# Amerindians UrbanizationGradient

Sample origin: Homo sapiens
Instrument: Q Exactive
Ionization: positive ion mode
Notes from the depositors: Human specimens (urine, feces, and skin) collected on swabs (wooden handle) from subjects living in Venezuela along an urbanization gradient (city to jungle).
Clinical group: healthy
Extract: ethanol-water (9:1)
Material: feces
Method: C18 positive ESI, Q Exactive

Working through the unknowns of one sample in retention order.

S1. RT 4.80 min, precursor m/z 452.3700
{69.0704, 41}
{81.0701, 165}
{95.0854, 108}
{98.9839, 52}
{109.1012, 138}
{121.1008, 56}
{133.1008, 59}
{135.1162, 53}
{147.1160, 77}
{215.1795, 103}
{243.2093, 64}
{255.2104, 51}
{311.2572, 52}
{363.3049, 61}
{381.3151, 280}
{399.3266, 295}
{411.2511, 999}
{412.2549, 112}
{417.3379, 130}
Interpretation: Fragments with one fitting formula: 147.1160 C11H15+, 135.1162 C10H15+, 133.1008 C10H13+, 121.1008 C9H13+, 109.1012 C8H13+, 95.0854 C7H11+, 81.0701 C6H9+.

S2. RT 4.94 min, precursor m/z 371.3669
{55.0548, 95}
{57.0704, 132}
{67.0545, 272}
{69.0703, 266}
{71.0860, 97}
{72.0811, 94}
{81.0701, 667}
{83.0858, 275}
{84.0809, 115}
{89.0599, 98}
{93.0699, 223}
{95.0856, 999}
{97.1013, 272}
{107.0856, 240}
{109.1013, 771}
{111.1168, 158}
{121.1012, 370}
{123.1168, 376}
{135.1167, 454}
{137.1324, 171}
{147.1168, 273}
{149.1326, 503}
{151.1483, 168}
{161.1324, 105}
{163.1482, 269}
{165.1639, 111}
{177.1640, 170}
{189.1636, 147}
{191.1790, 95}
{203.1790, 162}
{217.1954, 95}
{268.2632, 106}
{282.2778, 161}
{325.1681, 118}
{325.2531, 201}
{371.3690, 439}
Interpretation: Fragments with one fitting formula: 165.1639 C12H21+, 163.1482 C12H19+, 161.1324 C12H17+, 151.1483 C11H19+, 149.1326 C11H17+, 147.1168 C11H15+, 137.1324 C10H17+, 135.1167 C10H15+, 123.1168 C9H15+, 121.1012 C9H13+, 111.1168 C8H15+, 109.1013 C8H13+, 107.0856 C8H11+, 97.1013 C7H13+, 95.0856 C7H11+, 93.0699 C7H9+, 89.0599 C4H9O2+, 84.0809 C5H10N+, 83.0858 C6H11+, 81.0701 C6H9+, 72.0811 C4H10N+, 71.0860 C5H11+, 69.0703 C5H9+, 67.0545 C5H7+, 57.0704 C4H9+, 55.0548 C4H7+.

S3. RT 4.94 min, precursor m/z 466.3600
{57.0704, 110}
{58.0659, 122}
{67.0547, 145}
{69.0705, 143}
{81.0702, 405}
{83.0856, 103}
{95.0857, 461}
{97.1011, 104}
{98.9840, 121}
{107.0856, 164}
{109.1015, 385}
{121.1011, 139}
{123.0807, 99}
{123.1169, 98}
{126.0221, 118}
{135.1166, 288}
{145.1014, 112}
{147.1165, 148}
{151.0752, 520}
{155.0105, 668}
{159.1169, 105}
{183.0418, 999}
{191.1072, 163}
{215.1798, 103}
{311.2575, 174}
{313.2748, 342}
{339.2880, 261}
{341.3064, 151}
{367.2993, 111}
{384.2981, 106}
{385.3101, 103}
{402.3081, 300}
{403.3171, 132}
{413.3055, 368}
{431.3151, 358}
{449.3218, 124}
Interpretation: Fragments with one fitting formula: 159.1169 C12H15+, 147.1165 C11H15+, 145.1014 C11H13+, 135.1166 C10H15+, 123.1169 C9H15+, 123.0807 C8H11O+, 121.1011 C9H13+, 109.1015 C8H13+, 107.0856 C8H11+, 97.1011 C7H13+, 95.0857 C7H11+, 83.0856 C6H11+, 81.0702 C6H9+, 69.0705 C5H9+, 67.0547 C5H7+, 58.0659 C3H8N+, 57.0704 C4H9+.
